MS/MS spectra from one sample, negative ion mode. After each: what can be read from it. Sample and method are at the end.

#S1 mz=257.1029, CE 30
57.0345 ... 0.57 "C3H5O-"
59.0138 ... 0.52 "C2H3O2-"
87.0085 ... 1.00 "C3H3O3-"
99.0455 ... 0.51 "C5H7O2-"
153.0924 ... 0.69 "C9H13O2-"
155.0721 ... 0.65 "C8H11O3-"
195.1727 ... 0.51
225.7743 ... 0.58
257.1058 ... 0.85 "C12H17O6- precursor"
Call: Ion formula probably C12H17O6-. Estimated probability 0.72. The spectrum may be mixed. Retention time: 795 s.

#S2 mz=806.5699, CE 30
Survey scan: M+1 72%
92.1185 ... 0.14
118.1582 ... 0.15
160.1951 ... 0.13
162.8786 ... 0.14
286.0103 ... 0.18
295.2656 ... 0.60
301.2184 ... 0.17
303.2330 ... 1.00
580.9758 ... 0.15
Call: Ion formula probably C46H81NO8P-. Retention time: 795 s.

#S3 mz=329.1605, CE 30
59.0138 ... 1.00 "C2H3O2-"
77.1067 ... 0.20
87.0090 ... 0.43 "C3H3O3-"
138.0389 ... 0.20
329.1601 ... 0.46 "C16H25O7- precursor"
Call: Ion formula probably C16H25O7-. Estimated probability 0.72. The spectrum may be mixed. Retention time: 795 s.

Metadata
Source: Caenorhabditis elegans
Mass spectrometer: Thermo Orbitrap ID-X Tribrid
Study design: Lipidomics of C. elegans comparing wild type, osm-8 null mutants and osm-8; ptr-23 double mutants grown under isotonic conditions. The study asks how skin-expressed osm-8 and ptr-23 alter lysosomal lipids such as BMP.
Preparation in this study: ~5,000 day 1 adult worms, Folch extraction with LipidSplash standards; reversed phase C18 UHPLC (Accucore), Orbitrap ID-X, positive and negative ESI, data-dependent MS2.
Time: day 1 adult
Material: whole worms (day 1 adults)
Genotype: wild type
Medium: NGM plates with OP50, 51 mM NaCl
Method: negative mode lipidomics, C18
Dataset: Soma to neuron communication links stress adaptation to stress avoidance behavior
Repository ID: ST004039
